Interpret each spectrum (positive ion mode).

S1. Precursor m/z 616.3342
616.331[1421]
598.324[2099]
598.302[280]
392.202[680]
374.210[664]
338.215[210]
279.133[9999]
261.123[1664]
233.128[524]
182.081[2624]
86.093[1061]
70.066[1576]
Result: Losses from the precursor: H2O to 598.324. Low-mass fragments fit 70.066 C4H8N+. Often a marker: 70.066 (proline immonium); isomers are possible. Formula: undetermined. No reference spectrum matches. Retention time: 17.9 min.

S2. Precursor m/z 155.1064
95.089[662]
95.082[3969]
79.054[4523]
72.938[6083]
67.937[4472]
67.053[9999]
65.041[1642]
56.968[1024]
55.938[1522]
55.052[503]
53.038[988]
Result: The ion is C9H15O2+. Much of the strong signal is not assigned to this ion. Retention time: 18.0 min.

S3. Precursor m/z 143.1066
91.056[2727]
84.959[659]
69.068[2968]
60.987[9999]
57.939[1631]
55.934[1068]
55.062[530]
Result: C8H15O2+; most likely C8H14O2 as [M+H]+. No structure assigned. Much of the strong signal is not assigned to this ion. Retention time: 18.0 min.

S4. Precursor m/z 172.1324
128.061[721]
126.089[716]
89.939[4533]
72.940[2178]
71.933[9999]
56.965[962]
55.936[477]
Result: Ion formula probably C9H18NO2+. Another ion of the same compound would help confirm this. Much of the strong signal is not assigned to this ion. Retention time: 18.0 min.

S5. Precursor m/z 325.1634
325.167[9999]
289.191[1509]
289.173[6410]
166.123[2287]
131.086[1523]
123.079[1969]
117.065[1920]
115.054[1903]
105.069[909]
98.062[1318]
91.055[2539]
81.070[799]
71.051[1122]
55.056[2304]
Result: Low-mass fragments fit 131.086 C10H11+, 117.065 C4H9N2O2+, 115.054 C9H7+, 91.055 C7H7+, 81.070 C6H9+. Often a marker: 91.055 (benzyl or tropylium); isomers are possible. Formula: undetermined. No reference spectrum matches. Retention time: 18.0 min.

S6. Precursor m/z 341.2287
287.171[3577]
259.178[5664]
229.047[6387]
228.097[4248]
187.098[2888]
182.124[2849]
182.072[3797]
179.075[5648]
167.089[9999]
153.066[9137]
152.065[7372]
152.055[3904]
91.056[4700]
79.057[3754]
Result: Formula: undetermined. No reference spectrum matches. Retention time: 18.0 min.

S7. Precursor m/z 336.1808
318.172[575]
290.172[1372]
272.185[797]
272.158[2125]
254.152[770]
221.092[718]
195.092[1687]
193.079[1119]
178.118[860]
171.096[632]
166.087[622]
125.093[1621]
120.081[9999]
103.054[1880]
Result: Low-mass fragments fit 120.081 C8H10N+, 103.054 C8H7+. Often a marker: 120.081 (phenylalanine immonium); isomers are possible. Formula: undetermined. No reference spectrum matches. Retention time: 18.0 min.

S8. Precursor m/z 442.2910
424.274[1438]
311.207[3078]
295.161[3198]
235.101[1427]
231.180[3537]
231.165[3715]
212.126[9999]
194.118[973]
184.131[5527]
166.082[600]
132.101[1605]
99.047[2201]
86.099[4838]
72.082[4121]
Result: Ion formula probably C22H40N3O6+. Retention time: 18.0 min.

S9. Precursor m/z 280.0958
280.096[1354] C15H15NNaO3+ (precursor)
202.046[2090]
202.030[418]
201.041[1459]
174.054[776]
173.055[2127]
163.077[1221]
150.027[6562]
149.022[9999] C6H6NaO3+ (loss of C9H9N)
122.032[487]
122.022[487] C4H5NNaO2+ (loss of C11H10O)
121.029[647] C7H5O2+ (loss of C8H10NNaO)
93.037[922]
65.039[1186] C5H5+
Result: Ion formula probably C15H15NNaO3+. Another ion of the same compound would help confirm this. Estimated probability 0.89. Retention time: 18.1 min.

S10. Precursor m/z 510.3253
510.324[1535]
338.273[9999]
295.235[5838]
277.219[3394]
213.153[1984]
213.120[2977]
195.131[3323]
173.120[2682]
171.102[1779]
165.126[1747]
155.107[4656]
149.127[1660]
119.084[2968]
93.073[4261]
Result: Ion formula probably C24H48NO10+. The call may need more than this one scan. Retention time: 18.1 min.

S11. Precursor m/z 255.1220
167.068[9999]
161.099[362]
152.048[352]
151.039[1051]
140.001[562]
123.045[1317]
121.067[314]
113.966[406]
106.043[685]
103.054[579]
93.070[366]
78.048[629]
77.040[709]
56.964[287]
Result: Ion formula probably C13H19O5+. A better scan would help confirm this. Much of the strong signal is not assigned to this ion. Retention time: 18.1 min.

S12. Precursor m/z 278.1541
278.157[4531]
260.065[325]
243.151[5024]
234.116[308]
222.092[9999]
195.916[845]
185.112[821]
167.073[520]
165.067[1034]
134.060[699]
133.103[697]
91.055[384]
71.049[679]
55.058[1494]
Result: Losses from the precursor: C4H8 to 222.092. Low-mass fragments fit 133.103 C10H13+. Formula: undetermined. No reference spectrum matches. Retention time: 18.2 min.

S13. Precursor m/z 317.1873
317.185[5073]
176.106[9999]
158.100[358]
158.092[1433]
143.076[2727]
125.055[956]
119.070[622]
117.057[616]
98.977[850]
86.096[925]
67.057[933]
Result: Low-mass fragments fit 119.070 C5H11O3+, 86.096 C5H12N+. Formula: undetermined. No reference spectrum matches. Retention time: 18.2 min.

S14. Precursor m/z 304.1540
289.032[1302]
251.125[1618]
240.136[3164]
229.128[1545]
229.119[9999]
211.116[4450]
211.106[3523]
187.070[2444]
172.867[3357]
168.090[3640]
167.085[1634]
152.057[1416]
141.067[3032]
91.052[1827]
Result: C17H22NO4+; most likely C17H21NO4 as [M+H]+. No structure assigned. Much of the strong signal is not assigned to this ion. Retention time: 18.2 min.

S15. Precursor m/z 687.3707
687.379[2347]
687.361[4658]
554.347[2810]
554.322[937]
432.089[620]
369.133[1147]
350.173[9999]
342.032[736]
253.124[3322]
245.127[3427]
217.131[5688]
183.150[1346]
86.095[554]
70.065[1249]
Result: Low-mass fragments fit 86.095 C5H12N+, 70.065 C4H8N+. Formula: undetermined. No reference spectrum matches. Retention time: 18.2 min.

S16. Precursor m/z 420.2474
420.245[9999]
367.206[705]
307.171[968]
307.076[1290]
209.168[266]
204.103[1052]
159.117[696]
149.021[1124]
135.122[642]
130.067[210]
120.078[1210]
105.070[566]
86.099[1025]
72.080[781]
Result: Low-mass fragments fit 159.117 C12H15+, 105.070 C8H9+, 72.080 C4H10N+. Formula: undetermined. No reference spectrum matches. Retention time: 18.3 min.

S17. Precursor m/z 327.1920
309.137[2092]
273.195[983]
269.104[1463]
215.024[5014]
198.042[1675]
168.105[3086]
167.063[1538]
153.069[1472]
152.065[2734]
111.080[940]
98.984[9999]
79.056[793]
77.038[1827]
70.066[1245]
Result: Low-mass fragments fit 77.038 C6H5+, 70.066 C4H8N+. Formula: undetermined. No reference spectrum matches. Retention time: 18.3 min.

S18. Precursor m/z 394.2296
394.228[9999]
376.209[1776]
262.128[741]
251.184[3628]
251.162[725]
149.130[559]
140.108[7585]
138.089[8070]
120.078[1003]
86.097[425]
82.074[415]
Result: Low-mass fragments fit 140.108 C8H14NO+, 86.097 C5H12N+. Formula: undetermined. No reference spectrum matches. Retention time: 18.4 min.

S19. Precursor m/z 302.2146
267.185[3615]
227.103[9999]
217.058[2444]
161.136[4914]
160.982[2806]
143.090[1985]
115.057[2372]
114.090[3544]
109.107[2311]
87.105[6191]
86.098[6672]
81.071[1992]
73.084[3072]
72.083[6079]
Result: Low-mass fragments fit 86.098 C5H12N+, 81.071 C6H9+. Often a marker: 86.098 (leucine or isoleucine immonium); isomers are possible. Formula: undetermined. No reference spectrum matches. Retention time: 18.4 min.

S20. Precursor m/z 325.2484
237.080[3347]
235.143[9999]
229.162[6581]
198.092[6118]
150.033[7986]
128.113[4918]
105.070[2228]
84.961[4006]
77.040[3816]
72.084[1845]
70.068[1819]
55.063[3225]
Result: Low-mass fragments fit 105.070 C8H9+, 77.040 C6H5+. Formula: undetermined. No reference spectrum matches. Retention time: 18.4 min.

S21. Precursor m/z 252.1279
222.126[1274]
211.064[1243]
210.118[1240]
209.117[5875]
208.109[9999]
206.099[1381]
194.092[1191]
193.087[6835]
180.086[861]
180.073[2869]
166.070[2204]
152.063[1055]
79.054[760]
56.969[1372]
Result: Losses from the precursor: C2H2O to 210.118. Low-mass fragments fit 79.054 C6H7+. Formula: undetermined. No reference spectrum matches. Retention time: 18.4 min.

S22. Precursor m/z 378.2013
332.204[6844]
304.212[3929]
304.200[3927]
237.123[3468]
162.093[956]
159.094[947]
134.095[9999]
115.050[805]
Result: Losses from the precursor: C2H2O3 to 304.200. Candidate ion formulas, none certain: C15H34NNaO6P+ (74% of fragment height). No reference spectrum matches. Retention time: 18.5 min.

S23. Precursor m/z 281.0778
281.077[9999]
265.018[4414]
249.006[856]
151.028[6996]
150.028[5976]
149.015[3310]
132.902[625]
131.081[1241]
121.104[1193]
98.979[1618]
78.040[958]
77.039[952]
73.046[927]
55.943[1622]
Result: The ion is C15H14NaO4+. Another ion of the same compound would help confirm this. Retention time: 18.5 min.

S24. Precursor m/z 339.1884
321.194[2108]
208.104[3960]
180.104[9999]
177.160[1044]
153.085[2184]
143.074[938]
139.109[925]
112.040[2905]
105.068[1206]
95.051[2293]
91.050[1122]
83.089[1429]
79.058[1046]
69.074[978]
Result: Low-mass fragments fit 112.040 C5H6NO2+. Formula: undetermined. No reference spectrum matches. Retention time: 18.5 min.

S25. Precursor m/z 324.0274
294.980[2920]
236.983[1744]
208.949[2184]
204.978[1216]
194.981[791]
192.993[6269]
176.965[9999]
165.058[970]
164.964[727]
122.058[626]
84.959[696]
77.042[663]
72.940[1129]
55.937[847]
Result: Reads as inorganic or metal-containing ion. Estimated probability 0.80. Retention time: 18.5 min.

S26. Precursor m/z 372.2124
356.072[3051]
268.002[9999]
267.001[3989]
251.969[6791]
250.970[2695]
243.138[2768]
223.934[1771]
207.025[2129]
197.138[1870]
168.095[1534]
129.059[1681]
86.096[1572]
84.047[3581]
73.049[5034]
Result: Low-mass fragments fit 86.096 C5H12N+. Often a marker: 86.096 (leucine or isoleucine immonium); isomers are possible. Formula: undetermined. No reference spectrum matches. Retention time: 18.5 min.

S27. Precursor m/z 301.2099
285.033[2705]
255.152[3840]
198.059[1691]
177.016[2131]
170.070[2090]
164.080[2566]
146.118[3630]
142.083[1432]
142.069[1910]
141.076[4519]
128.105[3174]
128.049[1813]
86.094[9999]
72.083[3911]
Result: Formula: undetermined. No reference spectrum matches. Retention time: 18.6 min.

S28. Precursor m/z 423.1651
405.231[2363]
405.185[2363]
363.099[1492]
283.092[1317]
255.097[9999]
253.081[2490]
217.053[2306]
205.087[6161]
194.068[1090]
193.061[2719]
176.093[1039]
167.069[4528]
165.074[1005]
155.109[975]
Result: Candidate ion formulas, none certain: C22H23N4O5+ (79% of fragment height). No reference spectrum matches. Retention time: 18.6 min.

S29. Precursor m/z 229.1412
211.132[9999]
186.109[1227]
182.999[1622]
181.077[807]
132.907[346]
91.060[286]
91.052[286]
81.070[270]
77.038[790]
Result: Losses from the precursor: H2O to 211.132. Candidate ion formulas, none certain: C12H21O4+ (48% of fragment height). Top candidate: [M+H]+ of C12H20O4. Under C12H21O4+: peaks explained: 211.132 C12H19O3+, 77.038 C6H5+. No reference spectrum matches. Retention time: 18.6 min.

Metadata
Source given for the study: vinegar
MS platform: Agilent 5977B,  TripleTOF5600
Material: commercial vinegar
Dataset: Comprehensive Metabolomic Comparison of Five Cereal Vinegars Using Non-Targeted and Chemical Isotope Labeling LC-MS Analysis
Keywords: GC-MS, LC-MS
